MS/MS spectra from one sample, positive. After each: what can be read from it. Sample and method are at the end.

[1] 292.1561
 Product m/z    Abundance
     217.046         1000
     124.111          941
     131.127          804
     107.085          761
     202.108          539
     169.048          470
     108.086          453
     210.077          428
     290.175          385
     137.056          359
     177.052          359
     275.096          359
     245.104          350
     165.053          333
Fragments with one fitting formula: 107.085 C8H11+. Elutes at 2.5 min.

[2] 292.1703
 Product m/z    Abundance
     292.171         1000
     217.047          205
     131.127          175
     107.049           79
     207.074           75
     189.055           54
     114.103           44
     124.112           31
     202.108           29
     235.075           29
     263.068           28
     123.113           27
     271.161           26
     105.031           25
Fragments with one fitting formula: 124.112 C8H14N+, 107.049 C7H7O+. Elutes at 2.5 min.

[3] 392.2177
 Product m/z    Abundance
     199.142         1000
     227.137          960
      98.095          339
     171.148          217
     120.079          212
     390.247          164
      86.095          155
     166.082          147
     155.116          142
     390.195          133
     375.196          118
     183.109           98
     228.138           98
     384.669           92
Best ion formula, uncertain: C20H30N3O5+. Elutes at 2.6 min.

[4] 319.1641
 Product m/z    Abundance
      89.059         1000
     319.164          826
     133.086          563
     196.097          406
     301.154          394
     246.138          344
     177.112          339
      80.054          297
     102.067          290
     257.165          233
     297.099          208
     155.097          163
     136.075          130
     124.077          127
Best ion formula, uncertain: C17H23N2O4+. Elutes at 2.9 min.
Peak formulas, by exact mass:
  136.075: C8H10NO+
  196.097: C10H14NO3+
  257.165: C16H21N2O+
  301.154: C17H21N2O3+
  319.164: C17H23N2O4+ precursor

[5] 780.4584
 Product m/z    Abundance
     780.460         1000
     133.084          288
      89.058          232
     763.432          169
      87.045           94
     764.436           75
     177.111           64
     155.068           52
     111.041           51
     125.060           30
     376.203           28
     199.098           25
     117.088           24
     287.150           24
Neutral losses: NH3 to 763.432. Fragments with one fitting formula: 87.045 C4H7O2+. Elutes at 3.0 min.

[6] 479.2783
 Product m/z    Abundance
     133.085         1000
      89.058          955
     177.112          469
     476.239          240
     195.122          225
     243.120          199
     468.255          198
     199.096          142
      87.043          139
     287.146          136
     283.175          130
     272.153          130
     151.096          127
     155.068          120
Best ion formula, uncertain: C30H39O5+. This scan alone may not settle the call. Elutes at 3.0 min.

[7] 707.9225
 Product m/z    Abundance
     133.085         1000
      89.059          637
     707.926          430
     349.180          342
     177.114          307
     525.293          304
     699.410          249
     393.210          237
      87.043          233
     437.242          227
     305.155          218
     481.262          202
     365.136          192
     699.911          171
Fragments with one fitting formula: 89.059 C4H9O2+. Often a marker: 89.059 (polyethylene glycol unit); isomers are possible. Elutes at 3.4 min.

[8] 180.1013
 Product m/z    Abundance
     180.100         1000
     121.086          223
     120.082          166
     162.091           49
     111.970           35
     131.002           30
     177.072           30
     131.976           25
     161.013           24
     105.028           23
Best ion formula, uncertain: C10H14NO2+. This scan alone may not settle the call. Elutes at 3.6 min.

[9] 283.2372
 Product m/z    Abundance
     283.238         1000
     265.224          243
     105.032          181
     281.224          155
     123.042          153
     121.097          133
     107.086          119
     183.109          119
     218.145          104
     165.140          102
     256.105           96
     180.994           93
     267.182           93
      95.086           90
Best ion formula, uncertain: C16H31N2O2+. This scan alone may not settle the call. Elutes at 3.6 min.

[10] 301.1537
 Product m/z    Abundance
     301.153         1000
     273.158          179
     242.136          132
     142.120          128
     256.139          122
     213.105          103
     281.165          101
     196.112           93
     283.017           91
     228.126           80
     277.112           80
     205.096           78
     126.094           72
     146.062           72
Best ion formula, uncertain: C17H21N2O3+. This scan alone may not settle the call. Elutes at 3.7 min.

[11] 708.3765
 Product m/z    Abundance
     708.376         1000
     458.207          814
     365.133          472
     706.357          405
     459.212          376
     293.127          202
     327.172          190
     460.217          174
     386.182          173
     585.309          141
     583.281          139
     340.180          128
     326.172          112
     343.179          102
Not annotated. Elutes at 3.9 min.

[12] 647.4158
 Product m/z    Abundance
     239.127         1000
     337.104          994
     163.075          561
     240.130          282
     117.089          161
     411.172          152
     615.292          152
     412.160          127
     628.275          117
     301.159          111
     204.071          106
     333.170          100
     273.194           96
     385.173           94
Unknown. Elutes at 4.0 min.

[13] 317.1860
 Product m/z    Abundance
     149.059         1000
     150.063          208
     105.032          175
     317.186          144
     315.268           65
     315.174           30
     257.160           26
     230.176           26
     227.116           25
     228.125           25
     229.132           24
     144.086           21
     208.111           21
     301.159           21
Ion C18H25N2O3+, likely [M+H]+ of C18H24N2O3; structure open. Elutes at 4.3 min.
Peak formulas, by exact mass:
  149.059: C9H9O2+
  317.186: C18H25N2O3+ precursor

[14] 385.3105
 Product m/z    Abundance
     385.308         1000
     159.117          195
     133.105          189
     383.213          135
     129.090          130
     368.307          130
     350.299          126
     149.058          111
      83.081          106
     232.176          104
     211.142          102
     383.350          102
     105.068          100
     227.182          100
Best ion formula, uncertain: C26H41O2+. Elutes at 4.4 min.

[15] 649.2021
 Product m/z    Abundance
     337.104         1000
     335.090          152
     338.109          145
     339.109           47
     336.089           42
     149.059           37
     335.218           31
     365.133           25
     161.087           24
Ranked ion formulas (unconfirmed): C33H33N2O12+, score 0.11. Elutes at 4.8 min.

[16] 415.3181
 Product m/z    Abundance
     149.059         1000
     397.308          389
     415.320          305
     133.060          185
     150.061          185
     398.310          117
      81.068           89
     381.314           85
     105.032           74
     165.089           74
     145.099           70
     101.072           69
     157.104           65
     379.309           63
Best ion formula, uncertain: C27H43O3+. This scan alone may not settle the call. Elutes at 5.4 min.
Peak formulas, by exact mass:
  149.059: C9H9O2+
  397.308: C27H41O2+
  415.320: C27H43O3+ precursor

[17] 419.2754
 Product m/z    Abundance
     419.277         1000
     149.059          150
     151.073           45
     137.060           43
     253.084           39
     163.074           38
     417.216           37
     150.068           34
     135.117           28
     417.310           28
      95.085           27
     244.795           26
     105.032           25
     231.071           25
Fragments with one fitting formula: 135.117 C10H15+, 95.085 C7H11+. Elutes at 5.9 min.

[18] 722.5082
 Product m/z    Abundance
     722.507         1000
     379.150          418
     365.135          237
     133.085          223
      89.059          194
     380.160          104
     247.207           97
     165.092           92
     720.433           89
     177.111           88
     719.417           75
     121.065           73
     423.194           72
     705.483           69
Ion formula C37H72NO12+; adduct and structure open. This scan alone may not settle the call. Elutes at 6.3 min.

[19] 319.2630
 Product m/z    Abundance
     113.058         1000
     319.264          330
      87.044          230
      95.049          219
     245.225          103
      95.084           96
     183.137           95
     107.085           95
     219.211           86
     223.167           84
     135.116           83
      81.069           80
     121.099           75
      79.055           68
Best ion formula, uncertain: C21H35O2+. This scan alone may not settle the call. Elutes at 6.5 min.

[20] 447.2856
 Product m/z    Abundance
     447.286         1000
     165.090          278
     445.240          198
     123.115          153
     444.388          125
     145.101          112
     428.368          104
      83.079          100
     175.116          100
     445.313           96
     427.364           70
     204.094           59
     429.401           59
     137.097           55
Fragments with one fitting formula: 145.101 C11H13+, 137.097 C9H13O+. Elutes at 8.1 min.

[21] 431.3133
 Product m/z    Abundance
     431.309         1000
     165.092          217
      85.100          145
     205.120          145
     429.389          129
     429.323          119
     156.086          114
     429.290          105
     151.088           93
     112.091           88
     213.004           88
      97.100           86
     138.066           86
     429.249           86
Fragments with one fitting formula: 165.092 C10H13O2+, 138.066 C6H8N3O+, 97.100 C7H13+, 85.100 C6H13+. Elutes at 8.1 min.

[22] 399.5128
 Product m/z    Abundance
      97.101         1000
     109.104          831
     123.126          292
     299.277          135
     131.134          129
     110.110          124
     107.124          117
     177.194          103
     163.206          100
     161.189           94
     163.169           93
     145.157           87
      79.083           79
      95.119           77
Fragments with one fitting formula: 97.101 C7H13+. Elutes at 9.6 min.

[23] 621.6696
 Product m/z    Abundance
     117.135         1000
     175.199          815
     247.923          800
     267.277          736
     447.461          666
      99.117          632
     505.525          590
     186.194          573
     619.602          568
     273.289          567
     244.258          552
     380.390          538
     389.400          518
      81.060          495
Fragments with one fitting formula: 99.117 C7H15+. Elutes at 9.6 min.

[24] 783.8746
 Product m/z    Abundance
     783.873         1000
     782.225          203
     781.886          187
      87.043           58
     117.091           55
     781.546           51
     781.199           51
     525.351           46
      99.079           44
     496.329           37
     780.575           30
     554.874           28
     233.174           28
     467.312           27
Fragments with one fitting formula: 117.091 C6H13O2+, 87.043 C4H7O2+. Elutes at 9.8 min.

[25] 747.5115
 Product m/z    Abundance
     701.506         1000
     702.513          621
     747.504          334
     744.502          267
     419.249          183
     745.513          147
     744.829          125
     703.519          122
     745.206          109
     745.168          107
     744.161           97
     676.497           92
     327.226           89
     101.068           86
Ranked ion formulas (unconfirmed): C49H67N2O4+, score 0.11. Neutral losses: CH2O2 to 701.506. Elutes at 10.2 min.

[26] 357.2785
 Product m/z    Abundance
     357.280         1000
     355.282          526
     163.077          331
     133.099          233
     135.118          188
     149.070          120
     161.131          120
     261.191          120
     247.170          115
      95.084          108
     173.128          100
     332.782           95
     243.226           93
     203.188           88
Ion formula C24H37O2+; adduct and structure open. This scan alone may not settle the call. Elutes at 10.3 min.

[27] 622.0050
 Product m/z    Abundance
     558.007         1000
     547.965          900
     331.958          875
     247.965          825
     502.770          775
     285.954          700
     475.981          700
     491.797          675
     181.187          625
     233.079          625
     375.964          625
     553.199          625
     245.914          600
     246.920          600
Likely inorganic or metal-containing ion. Elutes at 11.5 min.

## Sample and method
Organism: Homo sapiens
Instrument: maXis
Material: feces
Title: Danone fermentation study
